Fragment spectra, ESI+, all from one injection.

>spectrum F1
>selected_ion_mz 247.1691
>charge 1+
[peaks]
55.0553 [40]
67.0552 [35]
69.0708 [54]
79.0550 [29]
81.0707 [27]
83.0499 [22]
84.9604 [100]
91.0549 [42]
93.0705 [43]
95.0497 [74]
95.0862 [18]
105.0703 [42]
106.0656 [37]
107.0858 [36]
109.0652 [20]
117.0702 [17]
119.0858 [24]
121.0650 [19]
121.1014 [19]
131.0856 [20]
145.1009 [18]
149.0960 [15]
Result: The ion is C16H23O2+. RT = 9.1 min.
Annotated peaks: m/z 55.0553 C4H7+; m/z 67.0552 C5H7+; m/z 69.0708 C5H9+; m/z 79.0550 C6H7+; m/z 81.0707 C6H9+; m/z 83.0499 C5H7O+; m/z 91.0549 C7H7+; m/z 93.0705 C7H9+; m/z 95.0497 C6H7O+; m/z 95.0862 C7H11+; m/z 105.0703 C8H9+; m/z 107.0858 C8H11+; m/z 109.0652 C7H9O+; m/z 117.0702 C9H9+; m/z 119.0858 C9H11+; m/z 121.0650 C8H9O+; m/z 121.1014 C9H13+; m/z 131.0856 C10H11+; m/z 149.0960 C10H13O+

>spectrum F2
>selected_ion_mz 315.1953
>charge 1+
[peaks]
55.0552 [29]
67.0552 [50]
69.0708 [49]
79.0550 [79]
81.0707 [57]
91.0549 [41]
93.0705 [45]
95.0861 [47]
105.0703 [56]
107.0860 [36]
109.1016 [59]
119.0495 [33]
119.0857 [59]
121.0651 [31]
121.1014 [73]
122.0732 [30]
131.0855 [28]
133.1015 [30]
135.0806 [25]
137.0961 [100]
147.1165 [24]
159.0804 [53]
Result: Tentatively 4-Oxoretinoic acid, CC(C=CC1=C(C)C(=O)CCC1(C)C)=CC=CC(C)=CC(=O)O (C20H26O3, [M+H]+). RT = 9.2 min.
Annotated peaks: m/z 55.0552 C4H7+; m/z 67.0552 C5H7+; m/z 69.0708 C5H9+; m/z 79.0550 C6H7+; m/z 81.0707 C6H9+; m/z 91.0549 C7H7+; m/z 93.0705 C7H9+; m/z 95.0861 C7H11+; m/z 105.0703 C8H9+; m/z 107.0860 C8H11+; m/z 109.1016 C8H13+; m/z 119.0495 C8H7O+; m/z 119.0857 C9H11+; m/z 121.0651 C8H9O+; m/z 121.1014 C9H13+; m/z 122.0732 C8H10O+•; m/z 131.0855 C10H11+; m/z 133.1015 C10H13+; m/z 135.0806 C9H11O+; m/z 137.0961 C9H13O+; m/z 159.0804 C11H11O+
Candidates for C20H26O3 [M+H]+, with the chance of each: 4-Oxoretinoic acid, CC(C=CC1=C(C)C(=O)CCC1(C)C)=CC=CC(C)=CC(=O)O, p=0.51; DACP analog of retinoic acid, CC(=O)C1=C(C=CC(C)=CC=CC(C)=CC(=O)O)C(C)(C)CC1, p=0.06; none of these, p=0.43

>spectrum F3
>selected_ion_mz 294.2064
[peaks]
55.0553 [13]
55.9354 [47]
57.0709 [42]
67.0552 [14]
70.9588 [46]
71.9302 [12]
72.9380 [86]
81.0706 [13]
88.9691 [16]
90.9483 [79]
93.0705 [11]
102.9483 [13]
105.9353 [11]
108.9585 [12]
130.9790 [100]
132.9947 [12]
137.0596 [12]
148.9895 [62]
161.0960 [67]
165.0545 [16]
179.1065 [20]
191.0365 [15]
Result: Best ion formula, uncertain: C17H28NO3+. This ion alone may not settle the call. Some main peaks are unassigned, so the spectrum may be mixed. RT = 9.2 min

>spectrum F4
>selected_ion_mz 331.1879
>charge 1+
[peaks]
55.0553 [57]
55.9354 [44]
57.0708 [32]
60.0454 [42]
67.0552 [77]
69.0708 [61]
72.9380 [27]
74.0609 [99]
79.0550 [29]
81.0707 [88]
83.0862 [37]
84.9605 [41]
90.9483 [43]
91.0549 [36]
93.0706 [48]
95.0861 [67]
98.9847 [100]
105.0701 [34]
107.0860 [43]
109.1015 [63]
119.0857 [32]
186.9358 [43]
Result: Best ion formula, uncertain: C18H28NaO4+. RT = 9.2 min.
Annotated peaks: m/z 55.0553 C4H7+; m/z 57.0708 C4H9+; m/z 67.0552 C5H7+; m/z 69.0708 C5H9+; m/z 79.0550 C6H7+; m/z 81.0707 C6H9+; m/z 83.0862 C6H11+; m/z 91.0549 C7H7+; m/z 93.0706 C7H9+; m/z 95.0861 C7H11+; m/z 105.0701 C8H9+; m/z 107.0860 C8H11+; m/z 109.1015 C8H13+; m/z 119.0857 C9H11+
Candidates for C18H28O4 [M+Na]+, with the chance of each: 5-O-Methylembelin, CCCCCCCCCCCC1=C(O)C(=O)C=C(OC)C1=O, p=0.11; none of these, p=0.89

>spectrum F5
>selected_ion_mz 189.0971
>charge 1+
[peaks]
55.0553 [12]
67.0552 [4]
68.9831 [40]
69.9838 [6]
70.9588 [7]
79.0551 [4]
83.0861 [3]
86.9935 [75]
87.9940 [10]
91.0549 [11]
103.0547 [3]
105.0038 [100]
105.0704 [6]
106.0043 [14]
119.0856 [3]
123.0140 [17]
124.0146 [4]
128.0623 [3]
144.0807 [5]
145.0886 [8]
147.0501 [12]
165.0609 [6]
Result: Losses from the precursor: C3H6 to 147.0501. RT = 9.3 min

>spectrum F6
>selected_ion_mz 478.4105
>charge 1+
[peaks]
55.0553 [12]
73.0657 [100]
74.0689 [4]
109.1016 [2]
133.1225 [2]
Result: Candidate ion formulas, none certain: C26H56NO6+, score 0.79. Under C26H56NO6+: peaks explained: 73.0657 C4H9O+, 55.0553 C4H7+. RT = 9.3 min

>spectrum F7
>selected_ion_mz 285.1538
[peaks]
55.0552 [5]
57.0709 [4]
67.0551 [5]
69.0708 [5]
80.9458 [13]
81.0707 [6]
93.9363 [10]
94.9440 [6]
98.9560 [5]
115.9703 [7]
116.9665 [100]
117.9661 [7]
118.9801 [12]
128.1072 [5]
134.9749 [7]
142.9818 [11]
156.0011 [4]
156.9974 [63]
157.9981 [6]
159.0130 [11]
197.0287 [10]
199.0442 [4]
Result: Small ions: 81.0707 C6H9+, 69.0708 C5H9+, 67.0551 C5H7+. RT = 9.4 min

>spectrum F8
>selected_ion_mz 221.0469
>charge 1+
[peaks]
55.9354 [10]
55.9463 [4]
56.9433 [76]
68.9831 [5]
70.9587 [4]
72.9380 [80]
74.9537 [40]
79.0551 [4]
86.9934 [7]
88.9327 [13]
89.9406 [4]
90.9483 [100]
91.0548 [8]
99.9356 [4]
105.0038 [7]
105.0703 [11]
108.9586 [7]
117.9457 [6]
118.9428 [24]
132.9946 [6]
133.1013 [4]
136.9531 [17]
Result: Likely inorganic or metal-containing ion. RT = 9.4 min

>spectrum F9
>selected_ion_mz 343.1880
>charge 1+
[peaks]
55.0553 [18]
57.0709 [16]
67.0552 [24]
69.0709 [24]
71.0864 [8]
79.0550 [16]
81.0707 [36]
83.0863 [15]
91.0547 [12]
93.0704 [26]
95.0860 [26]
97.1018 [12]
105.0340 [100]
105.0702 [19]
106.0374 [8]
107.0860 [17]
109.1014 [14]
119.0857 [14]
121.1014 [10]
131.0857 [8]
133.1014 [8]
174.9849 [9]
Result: Best ion formula, uncertain: C14H32O7P+. The call may need more than this one scan. RT = 9.4 min.
Annotated peaks: m/z 55.0553 C4H7+; m/z 57.0709 C4H9+; m/z 67.0552 C5H7+; m/z 69.0709 C5H9+; m/z 71.0864 C5H11+; m/z 79.0550 C6H7+; m/z 81.0707 C6H9+; m/z 83.0863 C6H11+; m/z 91.0547 C7H7+; m/z 93.0704 C7H9+; m/z 95.0860 C7H11+; m/z 97.1018 C7H13+; m/z 105.0340 C7H5O+; m/z 105.0702 C8H9+; m/z 107.0860 C8H11+; m/z 109.1014 C8H13+; m/z 119.0857 C9H11+; m/z 121.1014 C9H13+; m/z 131.0857 C10H11+; m/z 133.1014 C10H13+
Candidates for C14H31O7P [M+H]+, with the chance of each: bis(2-butoxyethyl) 2-hydroxyethyl phosphate, CCCCOCCOP(=O)(OCCO)OCCOCCCC, p=0.12; none of these, p=0.88

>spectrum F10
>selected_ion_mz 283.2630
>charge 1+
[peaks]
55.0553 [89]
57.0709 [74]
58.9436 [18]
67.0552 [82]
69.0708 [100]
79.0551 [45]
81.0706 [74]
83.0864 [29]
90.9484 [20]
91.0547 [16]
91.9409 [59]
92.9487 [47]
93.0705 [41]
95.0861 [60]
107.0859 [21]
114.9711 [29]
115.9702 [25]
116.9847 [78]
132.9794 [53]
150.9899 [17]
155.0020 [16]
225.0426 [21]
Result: Ion C18H35O2+, likely [M+H]+ of C18H34O2; structure open. RT = 9.4 min.
Annotated peaks: m/z 55.0553 C4H7+; m/z 57.0709 C4H9+; m/z 67.0552 C5H7+; m/z 69.0708 C5H9+; m/z 79.0551 C6H7+; m/z 81.0706 C6H9+; m/z 83.0864 C6H11+; m/z 91.0547 C7H7+; m/z 93.0705 C7H9+; m/z 95.0861 C7H11+; m/z 107.0859 C8H11+

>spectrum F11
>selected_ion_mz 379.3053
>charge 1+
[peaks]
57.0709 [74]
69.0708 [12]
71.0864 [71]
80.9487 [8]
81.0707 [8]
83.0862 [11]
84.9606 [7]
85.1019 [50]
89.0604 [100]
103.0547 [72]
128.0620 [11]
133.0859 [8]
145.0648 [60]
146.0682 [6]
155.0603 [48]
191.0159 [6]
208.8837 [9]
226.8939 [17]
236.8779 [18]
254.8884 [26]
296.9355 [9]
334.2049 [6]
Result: Best ion formula, uncertain: C20H43O6+. RT = 9.4 min.
Annotated peaks: m/z 57.0709 C4H9+; m/z 69.0708 C5H9+; m/z 71.0864 C5H11+; m/z 81.0707 C6H9+; m/z 83.0862 C6H11+; m/z 85.1019 C6H13+; m/z 89.0604 C4H9O2+; m/z 103.0547 C8H7+; m/z 133.0859 C6H13O3+
Candidates for C20H42O6 [M+H]+, with the chance of each: 2-[2-[2-[2-(2-decoxyethoxy)ethoxy]ethoxy]ethoxy]ethanol, CCCCCCCCCCOCCOCCOCCOCCOCCO, p=0.30; none of these, p=0.70

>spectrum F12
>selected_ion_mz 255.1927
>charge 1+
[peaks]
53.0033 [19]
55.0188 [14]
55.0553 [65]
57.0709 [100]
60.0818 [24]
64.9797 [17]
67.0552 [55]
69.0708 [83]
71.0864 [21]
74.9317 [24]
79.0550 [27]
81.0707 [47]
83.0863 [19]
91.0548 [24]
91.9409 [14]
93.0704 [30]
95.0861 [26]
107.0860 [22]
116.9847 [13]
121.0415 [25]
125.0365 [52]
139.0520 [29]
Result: Small ions: 71.0864 C5H11+. RT = 9.5 min

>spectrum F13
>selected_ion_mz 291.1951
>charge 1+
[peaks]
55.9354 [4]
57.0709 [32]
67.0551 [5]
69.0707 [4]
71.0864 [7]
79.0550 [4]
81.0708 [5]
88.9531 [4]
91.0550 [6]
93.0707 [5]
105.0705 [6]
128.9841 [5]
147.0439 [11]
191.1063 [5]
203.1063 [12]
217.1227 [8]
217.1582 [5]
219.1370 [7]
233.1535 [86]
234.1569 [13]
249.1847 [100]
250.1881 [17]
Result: Small ions: 105.0705 C8H9+, 93.0707 C7H9+, 91.0550 C7H7+, 81.0708 C6H9+, 71.0864 C5H11+. RT = 9.7 min

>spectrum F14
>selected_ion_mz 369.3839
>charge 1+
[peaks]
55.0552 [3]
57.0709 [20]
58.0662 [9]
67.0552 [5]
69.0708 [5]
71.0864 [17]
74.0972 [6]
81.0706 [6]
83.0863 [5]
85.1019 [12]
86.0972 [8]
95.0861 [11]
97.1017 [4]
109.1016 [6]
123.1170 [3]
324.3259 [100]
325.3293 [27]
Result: The ion is C23H49N2O+. RT = 9.7 min

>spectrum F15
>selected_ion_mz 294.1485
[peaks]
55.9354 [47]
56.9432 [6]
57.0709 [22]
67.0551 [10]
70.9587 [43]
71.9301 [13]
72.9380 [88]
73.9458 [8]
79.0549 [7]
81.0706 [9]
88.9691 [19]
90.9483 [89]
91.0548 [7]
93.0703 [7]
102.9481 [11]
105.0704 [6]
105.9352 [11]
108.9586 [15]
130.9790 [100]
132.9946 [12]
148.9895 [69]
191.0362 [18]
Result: Probably not a sample metabolite as such: iron adduct ion, FeC13H29NONa+. RT = 9.7 min

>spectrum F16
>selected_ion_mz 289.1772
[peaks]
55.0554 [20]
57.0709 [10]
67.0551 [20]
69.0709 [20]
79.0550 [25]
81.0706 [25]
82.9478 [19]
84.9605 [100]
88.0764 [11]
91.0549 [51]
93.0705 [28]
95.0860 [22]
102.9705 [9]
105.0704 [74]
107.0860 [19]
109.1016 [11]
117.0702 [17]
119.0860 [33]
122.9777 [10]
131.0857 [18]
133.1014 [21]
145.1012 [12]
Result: Best ion formula, uncertain: C16H26NaO3+. RT = 9.7 min.
Annotated peaks: m/z 55.0554 C4H7+; m/z 57.0709 C4H9+; m/z 67.0551 C5H7+; m/z 69.0709 C5H9+; m/z 79.0550 C6H7+; m/z 81.0706 C6H9+; m/z 91.0549 C7H7+; m/z 93.0705 C7H9+; m/z 95.0860 C7H11+; m/z 105.0704 C8H9+; m/z 107.0860 C8H11+; m/z 109.1016 C8H13+; m/z 117.0702 C9H9+; m/z 119.0860 C9H11+; m/z 131.0857 C10H11+; m/z 133.1014 C10H13+; m/z 145.1012 C11H13+

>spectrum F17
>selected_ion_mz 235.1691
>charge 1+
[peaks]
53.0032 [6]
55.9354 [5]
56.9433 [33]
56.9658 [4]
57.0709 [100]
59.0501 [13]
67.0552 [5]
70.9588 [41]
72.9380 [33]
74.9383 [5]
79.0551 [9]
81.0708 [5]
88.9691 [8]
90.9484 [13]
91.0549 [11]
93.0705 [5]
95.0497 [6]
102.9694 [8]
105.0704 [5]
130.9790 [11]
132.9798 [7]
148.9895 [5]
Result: Ion C15H23O2+, likely [M+H]+ of C15H22O2; structure open. Some main peaks are unassigned, so the spectrum may be mixed. RT = 9.8 min

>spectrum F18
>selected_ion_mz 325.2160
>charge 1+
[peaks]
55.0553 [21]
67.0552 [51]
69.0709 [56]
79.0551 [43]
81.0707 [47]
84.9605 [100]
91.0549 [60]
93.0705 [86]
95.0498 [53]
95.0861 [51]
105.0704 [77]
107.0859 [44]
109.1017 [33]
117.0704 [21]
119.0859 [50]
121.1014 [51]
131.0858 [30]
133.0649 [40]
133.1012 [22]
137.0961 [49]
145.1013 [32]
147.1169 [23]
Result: The ion is C22H29O2+. RT = 9.8 min.
Annotated peaks: m/z 55.0553 C4H7+; m/z 67.0552 C5H7+; m/z 69.0709 C5H9+; m/z 79.0551 C6H7+; m/z 81.0707 C6H9+; m/z 91.0549 C7H7+; m/z 93.0705 C7H9+; m/z 95.0498 C6H7O+; m/z 95.0861 C7H11+; m/z 105.0704 C8H9+; m/z 107.0859 C8H11+; m/z 109.1017 C8H13+; m/z 117.0704 C9H9+; m/z 119.0859 C9H11+; m/z 121.1014 C9H13+; m/z 131.0858 C10H11+; m/z 133.0649 C9H9O+; m/z 133.1012 C10H13+; m/z 137.0961 C9H13O+; m/z 145.1013 C11H13+; m/z 147.1169 C11H15+

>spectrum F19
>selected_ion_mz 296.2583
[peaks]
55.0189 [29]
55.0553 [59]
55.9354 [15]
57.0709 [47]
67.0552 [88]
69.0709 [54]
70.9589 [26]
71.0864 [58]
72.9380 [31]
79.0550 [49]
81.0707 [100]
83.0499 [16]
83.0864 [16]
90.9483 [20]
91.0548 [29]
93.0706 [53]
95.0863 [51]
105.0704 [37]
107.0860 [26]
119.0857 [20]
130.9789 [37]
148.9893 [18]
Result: The ion is C18H34NO2+. This scan alone may not settle the call. RT = 9.8 min.
Annotated peaks: m/z 55.0189 C3H3O+; m/z 55.0553 C4H7+; m/z 57.0709 C4H9+; m/z 67.0552 C5H7+; m/z 69.0709 C5H9+; m/z 71.0864 C5H11+; m/z 79.0550 C6H7+; m/z 81.0707 C6H9+; m/z 83.0499 C5H7O+; m/z 83.0864 C6H11+; m/z 91.0548 C7H7+; m/z 93.0706 C7H9+; m/z 95.0863 C7H11+; m/z 105.0704 C8H9+; m/z 107.0860 C8H11+; m/z 119.0857 C9H11+

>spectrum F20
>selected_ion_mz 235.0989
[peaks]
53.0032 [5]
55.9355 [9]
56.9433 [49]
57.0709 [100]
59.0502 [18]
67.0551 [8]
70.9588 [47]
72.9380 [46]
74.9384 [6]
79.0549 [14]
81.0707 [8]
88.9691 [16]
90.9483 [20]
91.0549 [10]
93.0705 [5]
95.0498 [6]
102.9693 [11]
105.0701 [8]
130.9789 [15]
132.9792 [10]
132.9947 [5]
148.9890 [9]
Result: Probably not a sample metabolite as such: iron adduct ion, FeC9H23O3+. RT = 9.8 min

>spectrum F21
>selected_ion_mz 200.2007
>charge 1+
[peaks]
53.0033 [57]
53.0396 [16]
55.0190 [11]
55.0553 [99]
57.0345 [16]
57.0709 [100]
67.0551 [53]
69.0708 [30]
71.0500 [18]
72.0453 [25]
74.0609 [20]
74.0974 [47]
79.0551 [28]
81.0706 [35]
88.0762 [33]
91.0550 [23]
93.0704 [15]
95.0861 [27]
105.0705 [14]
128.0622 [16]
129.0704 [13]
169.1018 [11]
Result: Ion C12H26NO+, likely [M+H]+ of C12H25NO; structure open. RT = 9.8 min.
Annotated peaks: m/z 53.0396 C4H5+; m/z 55.0190 C3H3O+; m/z 55.0553 C4H7+; m/z 57.0345 C3H5O+; m/z 57.0709 C4H9+; m/z 67.0551 C5H7+; m/z 69.0708 C5H9+; m/z 71.0500 C4H7O+; m/z 72.0453 C3H6NO+; m/z 74.0609 C3H8NO+; m/z 74.0974 C4H12N+; m/z 79.0551 C6H7+; m/z 81.0706 C6H9+; m/z 88.0762 C4H10NO+; m/z 93.0704 C7H9+; m/z 95.0861 C7H11+
Candidates for C12H25NO [M+H]+, with the chance of each: Dodecanamide, CCCCCCCCCCCC(N)=O, p=0.15; none of these, p=0.85

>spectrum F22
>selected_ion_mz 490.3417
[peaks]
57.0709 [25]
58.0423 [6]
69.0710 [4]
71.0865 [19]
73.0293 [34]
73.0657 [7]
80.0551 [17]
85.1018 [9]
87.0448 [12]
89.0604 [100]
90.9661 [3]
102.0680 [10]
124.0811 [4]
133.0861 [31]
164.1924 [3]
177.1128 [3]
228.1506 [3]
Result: Small ions: 89.0604 C4H9O2+, 87.0448 C4H7O2+, 85.1018 C6H13+, 73.0657 C4H9O+, 73.0293 C3H5O2+, 71.0865 C5H11+. Often a marker: 89.0604 (polyethylene glycol unit); isomers are possible. RT = 9.9 min

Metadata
Source: Desmonostoc muscorum
Instrument: Q Exactive Focus
Preparation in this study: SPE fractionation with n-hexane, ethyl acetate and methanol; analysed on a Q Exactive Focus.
Sample metadata: strain: LEGE 12446; method: Q Exactive Focus; material: cyanobacterial biomass extract
Study: Desmonostoc muscorum LEGE 12446
